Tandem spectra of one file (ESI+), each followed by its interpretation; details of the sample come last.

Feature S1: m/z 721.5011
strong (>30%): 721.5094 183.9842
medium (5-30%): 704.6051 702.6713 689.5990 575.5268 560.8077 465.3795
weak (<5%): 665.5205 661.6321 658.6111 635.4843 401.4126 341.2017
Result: Ranked ion formulas (unconfirmed): C38H74O10P+ 0.25. RT = 36.0 min

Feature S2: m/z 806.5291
strong (>30%): 184.0730 [C5H15NO4P+]
medium (5-30%): 186.0775 185.0766 102.0551 [C4H8NO2+]
weak (<5%): 607.5057 533.4703 370.1727 125.0002
Result: Best ion formula, uncertain: C45H77NO9P+. RT = 45.0 min

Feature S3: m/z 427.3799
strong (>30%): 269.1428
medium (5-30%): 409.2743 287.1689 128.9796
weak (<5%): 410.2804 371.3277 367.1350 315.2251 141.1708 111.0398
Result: The ion is C26H51O4+. This scan alone may not settle the call. Some main peaks are unassigned, so the spectrum may be mixed. RT = 27.1 min

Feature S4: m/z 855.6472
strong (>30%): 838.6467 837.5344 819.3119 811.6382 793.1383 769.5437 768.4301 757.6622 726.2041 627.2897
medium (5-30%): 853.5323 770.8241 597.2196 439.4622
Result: Best ion formula, uncertain: C54H88NaO6+. RT = 18.6 min

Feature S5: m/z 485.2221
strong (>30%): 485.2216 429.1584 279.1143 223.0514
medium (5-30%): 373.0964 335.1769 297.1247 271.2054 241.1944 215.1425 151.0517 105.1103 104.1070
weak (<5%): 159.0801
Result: Losses from the precursor: C4H8 to 429.1584. Low-mass fragments fit 104.1070 C5H14NO+. Possible markers: 104.1070 (choline). RT = 20.7 min

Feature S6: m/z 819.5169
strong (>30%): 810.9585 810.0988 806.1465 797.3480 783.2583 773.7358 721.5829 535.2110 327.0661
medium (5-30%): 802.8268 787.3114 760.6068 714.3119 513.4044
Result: Best ion formula, uncertain: C46H76O10P+. RT = 30.0 min

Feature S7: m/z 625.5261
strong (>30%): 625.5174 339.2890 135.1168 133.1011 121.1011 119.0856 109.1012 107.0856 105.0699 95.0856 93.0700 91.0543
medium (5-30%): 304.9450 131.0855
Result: Low-mass fragments fit 135.1168 C10H15+, 133.1011 C10H13+, 131.0855 C10H11+, 121.1011 C9H13+, 119.0856 C9H11+, 109.1012 C8H13+, 107.0856 C8H11+, 105.0699 C8H9+, 95.0856 C7H11+, 93.0700 C7H9+, 91.0543 C7H7+. Possible markers: 91.0543 (benzyl or tropylium). RT = 44.0 min

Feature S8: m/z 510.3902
strong (>30%): 184.0731 [C5H15NO4P+] 104.1071 [C5H14NO+]
medium (5-30%): 510.3907 [C26H57NO6P+ (precursor)] 369.3363 [C23H45O3+] 124.9998 [C2H6O4P+]
Result: C26H57NO6P+; most likely C26H56NO6P as [M+H]+. No structure assigned. Class: Glycerophospholipids. RT = 27.8 min

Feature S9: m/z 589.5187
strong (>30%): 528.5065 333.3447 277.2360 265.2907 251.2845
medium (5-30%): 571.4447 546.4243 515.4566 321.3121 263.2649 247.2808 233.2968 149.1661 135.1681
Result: The ion is C38H69O4+. This scan alone may not settle the call. RT = 43.3 min

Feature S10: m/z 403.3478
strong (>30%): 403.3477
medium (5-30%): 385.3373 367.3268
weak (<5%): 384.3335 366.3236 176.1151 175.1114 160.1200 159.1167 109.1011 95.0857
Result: Losses from the precursor: H2O to 385.3373, 2 H2O to 367.3268. Low-mass fragments fit 159.1167 C12H15+, 109.1011 C8H13+, 95.0857 C7H11+. RT = 29.0 min

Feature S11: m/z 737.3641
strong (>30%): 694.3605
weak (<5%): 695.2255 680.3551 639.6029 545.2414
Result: Losses from the precursor: HNCO to 694.3605. Ranked ion formulas (unconfirmed): C40H53N2O11+ 0.10. RT = 28.2 min

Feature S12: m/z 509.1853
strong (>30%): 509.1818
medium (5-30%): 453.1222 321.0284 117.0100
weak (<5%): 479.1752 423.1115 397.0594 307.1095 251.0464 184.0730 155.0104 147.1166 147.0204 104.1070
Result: Losses from the precursor: CH2O to 479.1752, C4H8 to 453.1222. Low-mass fragments fit 147.1166 C11H15+, 104.1070 C5H14NO+. RT = 19.8 min

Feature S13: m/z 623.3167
strong (>30%): 443.2527 [C21H41NaO6P+]
medium (5-30%): 605.2939 567.1953 282.9868
weak (<5%): 381.3671 264.9395
Result: A weak lead: LPI 18:0, C27H53O12P, [M+Na]+. This scan alone may not settle the call. RT = 15.8 min

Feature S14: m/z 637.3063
strong (>30%): 581.2418 [C29H43O8P2+ (loss of C4H8)] 525.1793 [C25H35O8P2+]
medium (5-30%): 637.3011 [C33H51O8P2+ (precursor)] 393.0858 [C15H23O8P2+] 337.0239 [C11H15O8P2+]
weak (<5%): 469.1169 [C21H27O8P2+] 184.0734
Result: Best ion formula, uncertain: C33H51O8P2+. This ion alone may not settle the call. RT = 27.8 min

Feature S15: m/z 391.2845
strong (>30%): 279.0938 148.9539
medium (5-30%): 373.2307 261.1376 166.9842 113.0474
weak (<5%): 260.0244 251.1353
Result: Best ion formula, uncertain: C24H39O4+. This scan alone may not settle the call. Some main peaks are unassigned, so the spectrum may be mixed. RT = 27.7 min

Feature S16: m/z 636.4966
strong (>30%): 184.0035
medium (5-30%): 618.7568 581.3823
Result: Ranked ion formulas (unconfirmed): C34H71NO7P+ 0.28. RT = 42.0 min

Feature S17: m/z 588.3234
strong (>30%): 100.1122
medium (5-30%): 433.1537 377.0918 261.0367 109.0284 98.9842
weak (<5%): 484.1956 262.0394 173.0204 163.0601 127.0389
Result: Low-mass fragments fit 109.0284 C6H5O2+, 100.1122 C6H14N+. RT = 19.4 min

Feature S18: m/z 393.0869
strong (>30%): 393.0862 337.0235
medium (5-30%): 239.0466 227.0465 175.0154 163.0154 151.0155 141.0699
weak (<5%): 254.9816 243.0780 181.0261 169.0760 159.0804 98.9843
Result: Losses from the precursor: C4H8 to 337.0235. Low-mass fragments fit 141.0699 C11H9+. RT = 21.5 min

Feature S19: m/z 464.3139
strong (>30%): 447.2862 [C23H44O6P+ (loss of NH3)] 181.0259 [C5H10O5P+]
medium (5-30%): 267.2676 [C18H35O+] 171.1378 [C10H19O2+]
weak (<5%): 123.1166 109.1010 95.0858
Result: Best ion formula, uncertain: C23H47NO6P+. RT = 28.1 min

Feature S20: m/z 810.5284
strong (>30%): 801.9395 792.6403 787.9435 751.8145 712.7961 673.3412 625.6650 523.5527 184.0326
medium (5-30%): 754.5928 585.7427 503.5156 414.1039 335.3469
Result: Best ion formula, uncertain: C44H77NO10P+. RT = 43.7 min

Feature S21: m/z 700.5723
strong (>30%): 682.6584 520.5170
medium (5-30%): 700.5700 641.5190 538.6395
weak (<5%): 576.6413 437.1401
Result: Best ion formula, uncertain: C40H78NO8+. Some main peaks are unassigned, so the spectrum may be mixed. RT = 37.6 min

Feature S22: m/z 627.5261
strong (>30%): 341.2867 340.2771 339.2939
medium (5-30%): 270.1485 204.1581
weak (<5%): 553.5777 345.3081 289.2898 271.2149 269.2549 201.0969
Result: Best ion formula, uncertain: C41H69O4+. What was isolated is the M+2 isotope of that ion. RT = 41.2 min

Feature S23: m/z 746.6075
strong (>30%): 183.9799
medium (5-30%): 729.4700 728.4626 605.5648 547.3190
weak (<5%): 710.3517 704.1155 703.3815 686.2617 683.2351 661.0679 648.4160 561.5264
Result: Best ion formula, uncertain: C42H85NO7P+. RT = 27.2 min

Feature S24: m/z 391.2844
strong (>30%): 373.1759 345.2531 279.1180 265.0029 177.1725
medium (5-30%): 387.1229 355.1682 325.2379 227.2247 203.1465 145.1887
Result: Best ion formula, uncertain: C24H39O4+. Some main peaks are unassigned, so the spectrum may be mixed. RT = 45.0 min

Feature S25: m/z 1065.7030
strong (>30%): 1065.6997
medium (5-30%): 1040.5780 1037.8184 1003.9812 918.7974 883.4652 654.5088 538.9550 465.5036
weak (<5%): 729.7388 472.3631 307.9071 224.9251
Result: Best ion formula, uncertain: C54H101N2O18+. This ion alone may not settle the call. RT = 46.1 min

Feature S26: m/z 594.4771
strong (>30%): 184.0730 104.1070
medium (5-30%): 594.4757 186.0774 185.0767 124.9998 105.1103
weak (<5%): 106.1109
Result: Likely the lipid LPC O-24:1 (C32H66NO6P, [M+H]+). What was isolated is the M+2 isotope of that ion. RT = 39.5 min

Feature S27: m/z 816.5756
strong (>30%): 463.2104 [C21H36O9P+] 461.2642 [C23H42O7P+]
medium (5-30%): 799.6849 798.5062 758.3898 757.6461 492.5407 481.2663 479.1888 184.0875 [C13H12O+•]
weak (<5%): 653.6987 459.7934 321.1681 264.2482
Result: Best ion formula, uncertain: C44H83NO10P+. RT = 38.9 min

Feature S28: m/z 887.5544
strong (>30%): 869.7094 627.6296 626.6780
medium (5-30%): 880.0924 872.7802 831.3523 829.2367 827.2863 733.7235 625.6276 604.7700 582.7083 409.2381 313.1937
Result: Best ion formula, uncertain: C47H82O13P+. What was isolated is the M+2 isotope of that ion. RT = 40.3 min

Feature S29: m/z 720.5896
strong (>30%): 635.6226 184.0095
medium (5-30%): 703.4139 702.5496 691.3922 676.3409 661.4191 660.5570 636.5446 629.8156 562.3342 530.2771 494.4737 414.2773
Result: Best ion formula, uncertain: C40H83NO7P+. This scan alone may not settle the call. RT = 30.2 min

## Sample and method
Organism or sample type: Homo sapiens
Instrument: LTQ Orbitrap Velos
Study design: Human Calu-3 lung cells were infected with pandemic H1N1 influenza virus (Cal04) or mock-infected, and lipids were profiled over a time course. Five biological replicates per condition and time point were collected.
Treatment: mock infection
Method: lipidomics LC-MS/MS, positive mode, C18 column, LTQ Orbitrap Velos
Time: 24 h
Strain: Calu-3
Material: cultured lung cells, lipid extract
Extract: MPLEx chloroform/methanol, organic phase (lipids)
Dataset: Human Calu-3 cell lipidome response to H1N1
Tags: omics, lipidomics, H7N9
